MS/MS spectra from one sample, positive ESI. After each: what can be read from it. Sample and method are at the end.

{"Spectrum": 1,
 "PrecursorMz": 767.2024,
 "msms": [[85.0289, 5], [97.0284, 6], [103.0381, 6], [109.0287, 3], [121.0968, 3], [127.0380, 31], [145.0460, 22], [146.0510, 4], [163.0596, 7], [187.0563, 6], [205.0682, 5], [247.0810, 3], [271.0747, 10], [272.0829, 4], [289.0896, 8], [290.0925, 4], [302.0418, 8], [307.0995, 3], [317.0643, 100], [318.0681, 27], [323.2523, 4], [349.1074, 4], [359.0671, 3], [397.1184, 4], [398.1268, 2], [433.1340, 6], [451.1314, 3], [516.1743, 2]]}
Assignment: Ion C34H39O20+, likely [M+H]+ of C34H38O20; structure open. Retention 3.3 min.
Possible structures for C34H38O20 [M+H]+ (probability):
- COc1cc(-c2oc3cc(O)cc(O)c3c(=O)c2OC2OC(COC(=O)CC(C)(O)CC(=O)O)C(O)C(O)C2OC2OC(C)C(=O)C(O)C2O)ccc1O (in silico) 0.11
- something else 0.89
Peak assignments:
- 85.0289 = C4H5O2+
- 97.0284 = C5H5O2+
- 103.0381 = C4H7O3+
- 127.0380 = C6H7O3+
- 163.0596 = C6H11O5+
- 271.0747 = C19H11O2+
- 289.0896 = C12H17O8+
- 317.0643 = C16H13O7+
- 433.1340 = C18H25O12+

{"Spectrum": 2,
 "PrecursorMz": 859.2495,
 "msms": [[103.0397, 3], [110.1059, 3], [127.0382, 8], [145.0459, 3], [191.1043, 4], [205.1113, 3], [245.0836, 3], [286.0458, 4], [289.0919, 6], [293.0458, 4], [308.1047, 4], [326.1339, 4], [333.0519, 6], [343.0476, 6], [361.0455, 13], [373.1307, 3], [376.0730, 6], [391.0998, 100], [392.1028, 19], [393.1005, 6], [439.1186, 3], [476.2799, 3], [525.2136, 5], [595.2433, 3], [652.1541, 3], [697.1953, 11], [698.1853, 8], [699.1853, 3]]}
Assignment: Ion C37H47O23+, likely [M+H]+ of C37H46O23; structure open. Retention 3.3 min.
Possible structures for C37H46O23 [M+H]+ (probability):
- COc1cc(-c2oc3c(OC)c(O)c(OC)c(OC)c3c(=O)c2OC2OC(COC(=O)CC(C)(O)CC(=O)OC3OC(CO)C(O)C(O)C3O)C(O)C(O)C2O)ccc1O 0.15
- something else 0.85
Peak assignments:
- 127.0382 = C6H7O3+
- 289.0919 = C12H17O8+
- 343.0476 = C10H15O13+
- 391.0998 = C19H19O9+
- 393.1005 = C15H21O12+
- 697.1953 = C31H37O18+ loss of C6H10O5

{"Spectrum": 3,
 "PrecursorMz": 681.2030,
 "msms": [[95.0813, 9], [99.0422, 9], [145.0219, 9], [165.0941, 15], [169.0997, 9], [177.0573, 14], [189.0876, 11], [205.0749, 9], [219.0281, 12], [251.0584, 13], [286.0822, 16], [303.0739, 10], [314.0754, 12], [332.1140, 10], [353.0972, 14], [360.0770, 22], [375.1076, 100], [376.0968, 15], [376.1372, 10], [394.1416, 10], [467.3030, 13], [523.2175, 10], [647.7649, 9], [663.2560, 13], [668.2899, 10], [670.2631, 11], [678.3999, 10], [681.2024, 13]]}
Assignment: Ion formula probably C31H37O17+. Retention 3.3 min.
Peak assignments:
- 169.0997 = C13H13+
- 219.0281 = C11H7O5+
- 286.0822 = C16H14O5+•
- 314.0754 = C17H14O6+•
- 375.1076 = C19H19O8+
- 376.0968 = C15H20O11+•
- 376.1372 = C16H24O10+•
- 681.2024 = precursor

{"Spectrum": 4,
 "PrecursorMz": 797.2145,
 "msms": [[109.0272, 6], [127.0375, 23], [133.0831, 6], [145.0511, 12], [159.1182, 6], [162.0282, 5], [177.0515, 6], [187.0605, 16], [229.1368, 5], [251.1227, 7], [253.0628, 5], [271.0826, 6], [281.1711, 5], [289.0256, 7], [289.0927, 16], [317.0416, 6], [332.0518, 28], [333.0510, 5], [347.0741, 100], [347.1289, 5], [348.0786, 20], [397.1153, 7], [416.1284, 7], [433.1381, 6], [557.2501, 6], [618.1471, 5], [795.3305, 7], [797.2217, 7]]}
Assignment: Ion formula probably C35H41O21+. This scan alone may not settle the call. Retention 3.3 min.
Peak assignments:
- 109.0272 = C6H5O2+
- 127.0375 = C6H7O3+
- 187.0605 = C8H11O5+
- 289.0927 = C12H17O8+
- 332.0518 = C16H12O8+•
- 347.0741 = C17H15O8+
- 347.1289 = C22H19O4+
- 397.1153 = C11H25O15+

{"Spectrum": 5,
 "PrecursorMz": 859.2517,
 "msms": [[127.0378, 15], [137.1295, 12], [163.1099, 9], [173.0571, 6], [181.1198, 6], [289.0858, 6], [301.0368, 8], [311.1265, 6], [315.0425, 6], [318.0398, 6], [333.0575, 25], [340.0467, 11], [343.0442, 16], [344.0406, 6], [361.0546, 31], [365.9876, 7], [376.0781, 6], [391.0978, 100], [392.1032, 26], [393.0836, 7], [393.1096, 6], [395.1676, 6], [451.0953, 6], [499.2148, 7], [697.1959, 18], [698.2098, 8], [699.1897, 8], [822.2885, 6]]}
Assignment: Ion formula probably C37H47O23+. Retention 3.3 min.
Peak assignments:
- 127.0378 = C6H7O3+
- 163.1099 = C11H15O+
- 289.0858 = C19H13O3+
- 301.0368 = C8H13O12+
- 311.1265 = C19H19O4+
- 333.0575 = C16H13O8+
- 343.0442 = C17H11O8+
- 361.0546 = C17H13O9+
- 393.0836 = C11H21O15+
- 393.1096 = C26H17O4+
- 395.1676 = C20H27O8+
- 499.2148 = C24H35O11+
- 697.1959 = C31H37O18+ loss of C6H10O5

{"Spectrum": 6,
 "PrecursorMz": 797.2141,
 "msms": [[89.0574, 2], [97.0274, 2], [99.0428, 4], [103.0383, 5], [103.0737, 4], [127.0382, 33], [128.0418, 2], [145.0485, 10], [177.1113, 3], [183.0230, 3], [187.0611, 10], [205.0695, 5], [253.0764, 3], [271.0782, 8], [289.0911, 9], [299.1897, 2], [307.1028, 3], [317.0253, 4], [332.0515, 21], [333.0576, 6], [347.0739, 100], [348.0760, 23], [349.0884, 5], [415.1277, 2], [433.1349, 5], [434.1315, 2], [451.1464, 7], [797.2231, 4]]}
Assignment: Ion C35H41O21+, likely [M+H]+ of C35H40O21; structure open. Retention 3.3 min.
Peak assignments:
- 103.0383 = C4H7O3+
- 127.0382 = C6H7O3+
- 145.0485 = C6H9O4+
- 205.0695 = C8H13O6+
- 271.0782 = C12H15O7+
- 289.0911 = C12H17O8+
- 332.0515 = C16H12O8+•
- 347.0739 = C17H15O8+
- 349.0884 = C17H17O8+
- 433.1349 = C18H25O12+
- 451.1464 = C18H27O13+

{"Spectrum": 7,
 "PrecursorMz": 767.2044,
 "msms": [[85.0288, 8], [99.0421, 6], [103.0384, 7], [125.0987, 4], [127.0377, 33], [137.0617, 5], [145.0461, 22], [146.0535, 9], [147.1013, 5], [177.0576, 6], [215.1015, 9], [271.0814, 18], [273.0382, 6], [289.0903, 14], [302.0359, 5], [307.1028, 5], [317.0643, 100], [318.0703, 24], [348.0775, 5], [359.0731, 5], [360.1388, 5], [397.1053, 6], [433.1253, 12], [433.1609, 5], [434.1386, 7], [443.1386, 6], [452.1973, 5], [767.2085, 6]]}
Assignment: Ion C34H39O20+, likely [M+H]+ of C34H38O20; structure open. Retention 3.3 min.
Possible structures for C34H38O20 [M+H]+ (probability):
- COc1cc(-c2oc3cc(O)cc(O)c3c(=O)c2OC2OC(COC(=O)CC(C)(O)CC(=O)O)C(O)C(O)C2OC2OC(C)C(=O)C(O)C2O)ccc1O (in silico) 0.11
- something else 0.89
Peak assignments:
- 85.0288 = C4H5O2+
- 103.0384 = C4H7O3+
- 127.0377 = C6H7O3+
- 147.1013 = C7H15O3+
- 271.0814 = C12H15O7+
- 273.0382 = C14H9O6+
- 289.0903 = C12H17O8+
- 307.1028 = C12H19O9+
- 317.0643 = C16H13O7+
- 359.0731 = C18H15O8+
- 397.1053 = C25H17O5+
- 433.1253 = C25H21O7+
- 433.1609 = C26H25O6+
- 443.1386 = C16H27O14+
- 767.2085 = precursor

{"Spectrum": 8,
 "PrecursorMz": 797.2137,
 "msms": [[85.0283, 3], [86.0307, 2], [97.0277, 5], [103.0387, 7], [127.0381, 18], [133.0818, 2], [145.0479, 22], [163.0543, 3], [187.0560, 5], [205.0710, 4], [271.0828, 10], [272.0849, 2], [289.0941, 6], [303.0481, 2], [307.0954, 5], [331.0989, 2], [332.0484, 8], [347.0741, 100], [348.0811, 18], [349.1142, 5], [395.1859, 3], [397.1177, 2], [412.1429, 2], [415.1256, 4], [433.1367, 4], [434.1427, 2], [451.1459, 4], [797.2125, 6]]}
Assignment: Ion C35H41O21+, likely [M+H]+ of C35H40O21; structure open. Retention 3.3 min.
Peak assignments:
- 97.0277 = C5H5O2+
- 103.0387 = C4H7O3+
- 127.0381 = C6H7O3+
- 145.0479 = C6H9O4+
- 205.0710 = C8H13O6+
- 307.0954 = C19H15O4+
- 347.0741 = C17H15O8+
- 348.0811 = C17H16O8+•
- 349.1142 = C14H21O10+
- 797.2125 = precursor

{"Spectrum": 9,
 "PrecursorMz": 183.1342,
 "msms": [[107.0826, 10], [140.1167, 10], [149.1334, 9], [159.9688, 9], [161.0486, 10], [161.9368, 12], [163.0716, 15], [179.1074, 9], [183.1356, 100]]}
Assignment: Ion formula probably C9H20NaO2+. This ion alone may not settle the call. Retention 3.3 min.

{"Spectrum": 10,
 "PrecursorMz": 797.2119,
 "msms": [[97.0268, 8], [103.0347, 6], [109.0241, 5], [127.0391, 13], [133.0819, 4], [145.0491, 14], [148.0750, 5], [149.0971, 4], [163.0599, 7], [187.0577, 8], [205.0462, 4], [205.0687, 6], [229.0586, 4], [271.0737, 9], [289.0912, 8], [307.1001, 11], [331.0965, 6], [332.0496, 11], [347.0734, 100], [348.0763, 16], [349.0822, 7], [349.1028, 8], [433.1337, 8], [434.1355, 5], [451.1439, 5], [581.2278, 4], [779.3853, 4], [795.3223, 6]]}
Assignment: Ion C35H41O21+, likely [M+H]+ of C35H40O21; structure open. Retention 3.3 min.
Peak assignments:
- 97.0268 = C5H5O2+
- 127.0391 = C6H7O3+
- 145.0491 = C6H9O4+
- 163.0599 = C6H11O5+
- 205.0687 = C8H13O6+
- 271.0737 = C19H11O2+
- 289.0912 = C12H17O8+
- 307.1001 = C12H19O9+
- 331.0965 = C21H15O4+
- 332.0496 = C16H12O8+•
- 347.0734 = C17H15O8+
- 433.1337 = C18H25O12+
- 451.1439 = C18H27O13+

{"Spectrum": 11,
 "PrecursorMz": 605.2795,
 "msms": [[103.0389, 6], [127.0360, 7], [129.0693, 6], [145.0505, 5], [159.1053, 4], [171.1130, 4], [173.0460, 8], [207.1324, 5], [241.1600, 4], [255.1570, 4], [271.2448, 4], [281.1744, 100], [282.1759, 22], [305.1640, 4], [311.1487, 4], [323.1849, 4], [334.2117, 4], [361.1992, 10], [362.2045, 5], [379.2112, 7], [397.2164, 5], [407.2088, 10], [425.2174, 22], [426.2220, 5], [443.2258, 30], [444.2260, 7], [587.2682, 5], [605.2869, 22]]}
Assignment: Ranked ion formulas (unconfirmed): C29H41N4O10+ (100% of fragment height). Neutral losses: C6H10O5 to 443.2258, C6H12O6 to 425.2174, C12H20O10 to 281.1744. Small ions: 129.0693 C10H9+, 103.0389 C4H7O3+. Retention 3.4 min.

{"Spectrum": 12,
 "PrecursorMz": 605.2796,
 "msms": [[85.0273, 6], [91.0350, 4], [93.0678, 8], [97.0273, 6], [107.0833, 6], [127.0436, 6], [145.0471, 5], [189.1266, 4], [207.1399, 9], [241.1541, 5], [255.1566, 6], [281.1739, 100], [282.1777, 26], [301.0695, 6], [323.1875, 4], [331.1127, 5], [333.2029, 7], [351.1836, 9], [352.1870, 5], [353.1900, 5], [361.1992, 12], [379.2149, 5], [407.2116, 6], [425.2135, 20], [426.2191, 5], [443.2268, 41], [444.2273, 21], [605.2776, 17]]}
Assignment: Neutral losses: C6H10O5 to 443.2268, C6H12O6 to 425.2135, C12H20O10 to 281.1739. Retention 3.4 min.

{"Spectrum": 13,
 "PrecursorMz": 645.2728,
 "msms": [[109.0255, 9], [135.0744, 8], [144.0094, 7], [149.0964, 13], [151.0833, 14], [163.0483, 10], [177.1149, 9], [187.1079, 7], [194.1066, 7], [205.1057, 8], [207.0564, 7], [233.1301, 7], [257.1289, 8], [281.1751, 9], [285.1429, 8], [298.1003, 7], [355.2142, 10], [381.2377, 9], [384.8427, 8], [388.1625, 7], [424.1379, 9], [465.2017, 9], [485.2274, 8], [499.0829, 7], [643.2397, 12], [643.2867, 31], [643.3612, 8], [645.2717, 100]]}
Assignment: Small ions: 149.0964 C10H13O+. Retention 3.4 min.

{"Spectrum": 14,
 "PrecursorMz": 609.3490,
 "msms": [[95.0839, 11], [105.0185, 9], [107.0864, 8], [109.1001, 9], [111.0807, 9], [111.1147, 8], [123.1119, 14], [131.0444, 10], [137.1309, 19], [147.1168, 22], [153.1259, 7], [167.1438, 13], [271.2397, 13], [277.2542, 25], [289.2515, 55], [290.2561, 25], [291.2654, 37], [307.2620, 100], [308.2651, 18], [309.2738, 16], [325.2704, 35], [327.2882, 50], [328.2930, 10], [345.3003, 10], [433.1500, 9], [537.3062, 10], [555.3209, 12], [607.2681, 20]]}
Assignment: Small ions: 147.1168 C11H15+, 111.0807 C7H11O+, 105.0185 C3H5O4+. Retention 3.4 min.

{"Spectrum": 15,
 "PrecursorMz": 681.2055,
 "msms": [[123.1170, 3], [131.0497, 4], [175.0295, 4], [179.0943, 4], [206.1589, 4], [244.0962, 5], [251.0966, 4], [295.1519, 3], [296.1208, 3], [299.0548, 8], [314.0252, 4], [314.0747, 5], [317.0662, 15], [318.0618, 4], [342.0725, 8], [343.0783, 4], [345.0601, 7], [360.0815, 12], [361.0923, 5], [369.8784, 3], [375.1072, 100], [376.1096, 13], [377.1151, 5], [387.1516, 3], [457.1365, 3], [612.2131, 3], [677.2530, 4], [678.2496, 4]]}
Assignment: Ion C31H37O17+, likely [M+H]+ of C31H36O17; structure open. Retention 3.4 min.
Peak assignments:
- 299.0548 = C16H11O6+
- 317.0662 = C16H13O7+
- 345.0601 = C17H13O8+
- 360.0815 = C18H16O8+•
- 361.0923 = C18H17O8+
- 375.1072 = C19H19O8+

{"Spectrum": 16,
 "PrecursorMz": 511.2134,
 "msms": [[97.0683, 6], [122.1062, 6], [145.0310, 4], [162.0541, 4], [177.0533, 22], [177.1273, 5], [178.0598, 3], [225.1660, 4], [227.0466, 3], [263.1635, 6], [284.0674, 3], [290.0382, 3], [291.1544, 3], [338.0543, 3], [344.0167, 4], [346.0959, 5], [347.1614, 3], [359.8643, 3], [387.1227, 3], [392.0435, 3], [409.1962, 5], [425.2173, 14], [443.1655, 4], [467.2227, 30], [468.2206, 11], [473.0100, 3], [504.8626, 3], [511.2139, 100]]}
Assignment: Ion formula probably C23H36NaO11+. Retention 3.5 min.
Peak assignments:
- 177.0533 = C10H9O3+
- 177.1273 = C12H17O+
- 263.1635 = C16H23O3+
- 291.1544 = C15H24NaO4+
- 387.1227 = C15H24NaO10+ loss of C8H12O
- 425.2173 = C22H33O8+ loss of CH3NaO3
- 467.2227 = C22H36NaO9+ loss of CO2
- 511.2139 = precursor

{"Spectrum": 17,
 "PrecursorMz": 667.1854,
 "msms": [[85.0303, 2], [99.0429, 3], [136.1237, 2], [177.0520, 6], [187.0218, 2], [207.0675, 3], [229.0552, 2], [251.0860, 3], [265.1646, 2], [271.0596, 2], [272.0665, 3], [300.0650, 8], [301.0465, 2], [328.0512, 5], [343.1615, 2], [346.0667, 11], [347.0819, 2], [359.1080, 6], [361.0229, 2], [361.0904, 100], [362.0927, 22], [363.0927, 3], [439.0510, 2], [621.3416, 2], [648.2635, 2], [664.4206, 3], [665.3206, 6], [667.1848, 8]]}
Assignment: [M+H]+ of C30H34O17; a weak lead is COc1cc(-c2cc(=O)c3c(O)c(OC)c(O)c(OC)c3o2)ccc1OC1OC(COC(=O)CC(C)(O)CC(=O)O)C(O)C(O)C1O or something close to it. Likely class: Flavonoids. Retention 3.5 min.
Possible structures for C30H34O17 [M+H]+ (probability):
- COc1cc(-c2cc(=O)c3c(O)c(OC)c(OC4OC(COC(=O)CC(C)(O)CC(=O)O)C(O)C(O)C4O)c(OC)c3o2)ccc1O 0.13
- COc1cc(-c2cc(=O)c3c(O)c(OC)c(O)c(OC)c3o2)ccc1OC1OC(COC(=O)CC(C)(O)CC(=O)O)C(O)C(O)C1O 0.09
- COc1cc(-c2cc(=O)c3c(O)c(OC)c(OC4OC(COC(=O)CC(C)(O)CC(=O)O)C(O)C(O)C4O)cc3o2)cc(OC)c1O (in silico) 0.07
- something else 0.71
Peak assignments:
- 346.0667 = C17H14O8+•
- 359.1080 = C26H15O2+
- 361.0904 = C18H17O8+
- 667.1848 = precursor

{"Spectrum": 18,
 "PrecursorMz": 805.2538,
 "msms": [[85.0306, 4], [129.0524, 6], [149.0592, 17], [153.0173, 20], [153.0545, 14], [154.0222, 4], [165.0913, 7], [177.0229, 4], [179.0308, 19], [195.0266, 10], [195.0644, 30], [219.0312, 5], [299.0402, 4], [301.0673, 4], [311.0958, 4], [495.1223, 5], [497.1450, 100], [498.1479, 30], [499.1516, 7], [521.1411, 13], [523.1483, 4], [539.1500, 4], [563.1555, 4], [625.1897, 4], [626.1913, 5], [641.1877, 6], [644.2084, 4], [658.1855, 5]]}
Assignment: Ion formula probably C38H45O19+. Retention 3.5 min.
Peak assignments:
- 149.0592 = C9H9O2+
- 153.0173 = C7H5O4+
- 153.0545 = C8H9O3+
- 165.0913 = C10H13O2+
- 195.0266 = C9H7O5+
- 195.0644 = C10H11O4+
- 311.0958 = C11H19O10+
- 521.1411 = C28H25O10+
- 625.1897 = C32H33O13+ loss of C6H12O6

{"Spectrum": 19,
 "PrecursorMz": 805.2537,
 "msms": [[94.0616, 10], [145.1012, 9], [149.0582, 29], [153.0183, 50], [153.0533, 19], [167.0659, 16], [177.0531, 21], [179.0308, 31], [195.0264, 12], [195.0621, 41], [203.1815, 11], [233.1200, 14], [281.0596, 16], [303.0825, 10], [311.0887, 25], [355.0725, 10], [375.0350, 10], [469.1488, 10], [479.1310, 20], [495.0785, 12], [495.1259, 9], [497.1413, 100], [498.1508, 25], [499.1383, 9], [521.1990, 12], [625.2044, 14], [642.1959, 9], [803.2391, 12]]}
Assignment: Small ions: 145.1012 C11H13+. Retention 3.5 min.

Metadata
Sample origin: Citrus sinensis
Instrument: maXis 4G
Study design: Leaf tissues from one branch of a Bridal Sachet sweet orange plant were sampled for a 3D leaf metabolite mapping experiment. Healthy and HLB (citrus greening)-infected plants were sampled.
Extract: ethanol (100%)
Material: leaf
Dataset: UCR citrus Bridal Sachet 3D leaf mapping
Tags: citrus, orange, HLB, greening, leaf
Accession: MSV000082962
